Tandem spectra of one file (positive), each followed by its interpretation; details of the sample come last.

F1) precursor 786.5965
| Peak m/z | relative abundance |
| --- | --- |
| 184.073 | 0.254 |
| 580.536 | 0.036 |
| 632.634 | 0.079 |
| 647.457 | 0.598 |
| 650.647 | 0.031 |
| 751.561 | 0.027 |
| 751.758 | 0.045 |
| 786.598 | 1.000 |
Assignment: Ion formula probably C44H85NO8P+. tR 540 s.

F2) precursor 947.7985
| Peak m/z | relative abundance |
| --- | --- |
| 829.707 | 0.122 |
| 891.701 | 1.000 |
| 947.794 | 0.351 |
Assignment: Ion formula probably C57H107N2O8+. This ion alone may not settle the call. Much of the strong signal is not assigned to this ion. tR 536 s.

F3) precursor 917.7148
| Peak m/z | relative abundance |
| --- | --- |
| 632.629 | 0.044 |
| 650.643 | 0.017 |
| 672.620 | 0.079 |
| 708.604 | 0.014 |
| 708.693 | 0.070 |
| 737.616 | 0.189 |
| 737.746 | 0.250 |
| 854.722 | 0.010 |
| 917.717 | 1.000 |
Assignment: Ion formula probably C57H98NaO7+. This ion alone may not settle the call. tR 538 s.

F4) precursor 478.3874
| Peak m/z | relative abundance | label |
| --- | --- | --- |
| 88.113 | 0.533 |  |
| 149.023 | 1.000 | C8H5O3+ |
| 167.033 | 0.121 | C8H7O4+ |
| 279.159 | 0.064 | C16H23O4+ |
| 391.283 | 0.143 | C24H39O4+ loss of C5H13N |
| 478.386 | 0.081 | C29H52NO4+ (precursor) |
Assignment: Ion formula probably C29H52NO4+. Estimated probability 0.83. tR 539 s.

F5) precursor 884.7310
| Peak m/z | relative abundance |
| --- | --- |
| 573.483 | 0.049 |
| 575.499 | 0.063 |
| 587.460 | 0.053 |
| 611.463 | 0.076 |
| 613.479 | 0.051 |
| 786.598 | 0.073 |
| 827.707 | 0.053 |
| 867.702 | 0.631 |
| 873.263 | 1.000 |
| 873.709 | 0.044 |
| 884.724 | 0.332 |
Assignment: Ion formula C55H98NO7+; adduct and structure open. This scan alone may not settle the call. Much of the strong signal is not assigned to this ion. tR 543 s.

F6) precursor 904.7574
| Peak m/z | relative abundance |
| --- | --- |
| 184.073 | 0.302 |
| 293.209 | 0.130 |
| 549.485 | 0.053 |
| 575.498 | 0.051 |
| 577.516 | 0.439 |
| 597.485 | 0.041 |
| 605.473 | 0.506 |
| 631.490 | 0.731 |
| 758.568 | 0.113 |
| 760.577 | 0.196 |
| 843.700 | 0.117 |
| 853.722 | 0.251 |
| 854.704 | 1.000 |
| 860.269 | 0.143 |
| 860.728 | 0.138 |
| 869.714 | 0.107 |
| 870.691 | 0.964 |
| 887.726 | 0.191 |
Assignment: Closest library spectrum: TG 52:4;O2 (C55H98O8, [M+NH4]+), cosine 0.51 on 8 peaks; too weak to name it. tR 546 s.

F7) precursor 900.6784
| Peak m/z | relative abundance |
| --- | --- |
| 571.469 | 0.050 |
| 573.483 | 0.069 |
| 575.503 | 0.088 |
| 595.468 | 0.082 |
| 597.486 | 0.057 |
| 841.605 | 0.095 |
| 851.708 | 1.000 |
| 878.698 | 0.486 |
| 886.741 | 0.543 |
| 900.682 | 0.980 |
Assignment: Ion formula probably C52H96NNaO7P+. This scan alone may not settle the call. Much of the strong signal is not assigned to this ion. tR 533 s.

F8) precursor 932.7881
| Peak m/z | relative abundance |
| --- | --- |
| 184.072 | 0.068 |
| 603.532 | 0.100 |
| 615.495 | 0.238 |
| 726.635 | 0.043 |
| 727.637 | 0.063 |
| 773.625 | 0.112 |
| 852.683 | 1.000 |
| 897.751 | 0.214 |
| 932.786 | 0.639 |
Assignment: Ion formula C57H106NO8+; adduct and structure open. This scan alone may not settle the call. tR 530 s.

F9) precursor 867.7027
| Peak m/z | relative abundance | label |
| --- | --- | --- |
| 261.219 | 0.027 | C16H30NaO+ |
| 545.454 | 0.044 |  |
| 549.483 | 0.119 | C33H66NaO4+ |
| 571.468 | 0.056 |  |
| 573.487 | 0.045 | C37H65O4+ |
| 599.501 | 0.063 |  |
| 782.563 | 0.023 |  |
| 809.696 | 0.045 |  |
| 827.708 | 0.492 |  |
| 836.233 | 0.146 |  |
| 862.745 | 0.201 |  |
| 863.268 | 0.035 |  |
| 867.701 | 1.000 | C53H96NaO7+ (precursor) |
Assignment: Likely formula C53H96O7 ([M+Na]+, ion C53H96NaO7+). This ion alone may not settle the call. Estimated probability 0.87. tR 542 s.

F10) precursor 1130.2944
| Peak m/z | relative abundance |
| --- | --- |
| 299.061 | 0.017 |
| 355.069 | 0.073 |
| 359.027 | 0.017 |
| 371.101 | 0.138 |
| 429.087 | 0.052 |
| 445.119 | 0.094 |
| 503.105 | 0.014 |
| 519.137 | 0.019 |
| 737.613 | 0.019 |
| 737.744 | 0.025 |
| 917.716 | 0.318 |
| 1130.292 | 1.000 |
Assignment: Reads as siloxane background ion. This scan alone may not settle the call. Estimated probability 0.93. tR 538 s.

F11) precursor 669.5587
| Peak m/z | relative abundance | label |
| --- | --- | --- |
| 147.117 | 0.063 | C11H15+ |
| 161.131 | 0.065 | C12H17+ |
| 277.214 | 0.049 |  |
| 367.334 | 0.182 |  |
| 369.350 | 1.000 |  |
| 645.556 | 0.345 |  |
| 669.559 | 0.133 | C45H74NaO2+ (precursor) |
Assignment: Ion formula probably C45H74NaO2+. This ion alone may not settle the call. Estimated probability 0.50. tR 544 s.

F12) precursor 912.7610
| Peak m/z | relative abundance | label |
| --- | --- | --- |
| 573.487 | 0.050 | C37H65O4+ |
| 575.502 | 0.118 | C37H67O4+ |
| 595.471 | 0.060 | C39H63O4+ |
| 597.486 | 0.100 | C39H65O4+ |
| 599.502 | 0.062 | C39H67O4+ |
| 601.516 | 0.071 | C39H69O4+ |
| 832.238 | 0.307 |  |
| 853.725 | 0.384 | C55H97O6+ loss of C2H5NO |
| 877.726 | 1.000 | C57H97O6+ loss of H2O + NH3 |
| 888.757 | 0.153 |  |
| 895.728 | 0.048 |  |
Assignment: Likely formula C57H98O7 ([M+NH4]+, ion C57H102NO7+). This scan alone may not settle the call. Estimated probability 0.87. tR 540 s.

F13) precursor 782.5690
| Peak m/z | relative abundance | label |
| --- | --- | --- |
| 184.072 | 0.207 | C9H12O4+• |
| 301.214 | 0.075 | C20H29O2+ |
| 369.350 | 1.000 | C27H45+ |
| 383.328 | 0.130 | C27H43O+ |
| 669.557 | 0.158 | C40H78O5P+ |
| 704.565 | 0.340 |  |
| 782.565 | 0.844 | C44H81NO8P+ (precursor) |
Assignment: Ion formula probably C44H81NO8P+. Estimated probability 0.77. tR 542 s.

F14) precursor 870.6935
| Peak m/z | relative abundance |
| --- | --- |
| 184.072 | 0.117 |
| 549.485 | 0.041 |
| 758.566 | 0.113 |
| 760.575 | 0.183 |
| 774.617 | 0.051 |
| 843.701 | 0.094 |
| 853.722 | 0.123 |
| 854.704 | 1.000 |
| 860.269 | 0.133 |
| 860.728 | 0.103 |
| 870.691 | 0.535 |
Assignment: Ion formula probably C50H97NO8P+. tR 546 s.

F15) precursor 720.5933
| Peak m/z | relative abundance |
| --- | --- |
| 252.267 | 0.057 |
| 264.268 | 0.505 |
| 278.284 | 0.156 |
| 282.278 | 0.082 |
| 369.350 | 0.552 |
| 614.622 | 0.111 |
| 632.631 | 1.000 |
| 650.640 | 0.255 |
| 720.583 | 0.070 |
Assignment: Ion formula probably C47H78NO4+. This scan alone may not settle the call. Much of the strong signal is not assigned to this ion. tR 532 s.

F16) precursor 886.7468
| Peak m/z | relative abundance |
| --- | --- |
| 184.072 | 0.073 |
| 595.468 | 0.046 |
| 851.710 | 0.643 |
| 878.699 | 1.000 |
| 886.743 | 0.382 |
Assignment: Ion formula C55H100NO7+; adduct and structure open. This scan alone may not settle the call. tR 532 s.

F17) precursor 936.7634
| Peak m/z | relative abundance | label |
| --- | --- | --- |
| 573.486 | 0.043 | C37H65O4+ |
| 575.498 | 0.141 |  |
| 595.469 | 0.041 | C39H63O4+ |
| 597.484 | 0.058 | C39H65O4+ |
| 599.502 | 0.172 | C39H67O4+ |
| 601.516 | 0.144 | C39H69O4+ |
| 621.485 | 0.069 | C41H65O4+ |
| 832.237 | 0.041 |  |
| 853.726 | 0.061 | C55H97O6+ loss of C4H5NO |
| 877.726 | 0.661 | C57H97O6+ loss of C2H5NO |
| 901.725 | 0.454 | C59H97O6+ loss of H2O + NH3 |
| 912.740 | 1.000 |  |
Assignment: Ion formula probably C59H102NO7+. This scan alone may not settle the call. Estimated probability 0.78. tR 541 s.

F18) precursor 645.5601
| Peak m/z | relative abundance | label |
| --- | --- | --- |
| 135.117 | 0.059 | C10H15+ |
| 145.101 | 0.042 | C11H13+ |
| 147.116 | 0.096 | C11H15+ |
| 161.132 | 0.070 | C12H17+ |
| 277.215 | 0.098 | C18H29O2+ |
| 367.334 | 0.275 | C27H43+ |
| 369.350 | 1.000 | C27H45+ |
| 449.330 | 0.045 |  |
| 645.555 | 0.412 | C45H73O2+ (precursor) |
Assignment: Tentatively the lipid CE 18:4 (C45H72O2, [M+H]+). Estimated probability 0.59. tR 544 s.

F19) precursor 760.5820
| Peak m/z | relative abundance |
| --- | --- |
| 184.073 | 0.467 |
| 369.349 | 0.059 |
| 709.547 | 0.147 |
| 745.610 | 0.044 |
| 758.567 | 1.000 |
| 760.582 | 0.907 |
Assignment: Ion formula C42H83NO8P+; adduct and structure open. tR 545 s.

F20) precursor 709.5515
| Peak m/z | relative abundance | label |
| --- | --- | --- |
| 59.063 | 0.053 |  |
| 161.133 | 0.042 | C12H17+ |
| 277.216 | 0.052 | C18H29O2+ |
| 341.207 | 0.044 | C20H30NaO3+ |
| 367.333 | 0.159 |  |
| 369.350 | 1.000 |  |
| 370.354 | 0.055 |  |
| 645.554 | 0.321 |  |
| 645.594 | 0.048 |  |
| 646.641 | 0.079 |  |
| 664.654 | 0.040 |  |
| 669.558 | 0.195 |  |
| 709.549 | 0.666 | C47H74NaO3+ (precursor) |
Assignment: Likely the lipid CE 20:5;O (C47H74O3, [M+Na]+). This ion alone may not settle the call. Estimated probability 0.86. tR 544 s.

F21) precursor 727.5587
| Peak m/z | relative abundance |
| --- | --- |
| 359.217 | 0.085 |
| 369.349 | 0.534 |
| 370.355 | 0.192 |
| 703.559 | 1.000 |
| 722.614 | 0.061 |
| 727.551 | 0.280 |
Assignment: Ion formula probably C47H76NaO4+. This ion alone may not settle the call. tR 530 s.

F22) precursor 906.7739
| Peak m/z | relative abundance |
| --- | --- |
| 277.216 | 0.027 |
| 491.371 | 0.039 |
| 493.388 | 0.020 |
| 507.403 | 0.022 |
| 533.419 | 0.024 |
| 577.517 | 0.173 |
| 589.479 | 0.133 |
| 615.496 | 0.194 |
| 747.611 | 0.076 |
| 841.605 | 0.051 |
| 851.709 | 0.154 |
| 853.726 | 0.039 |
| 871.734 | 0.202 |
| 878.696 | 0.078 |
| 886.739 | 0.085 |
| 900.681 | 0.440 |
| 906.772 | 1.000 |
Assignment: Ion formula C55H104NO8+; adduct and structure open. tR 533 s.

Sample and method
Run type: pooled QC
Study: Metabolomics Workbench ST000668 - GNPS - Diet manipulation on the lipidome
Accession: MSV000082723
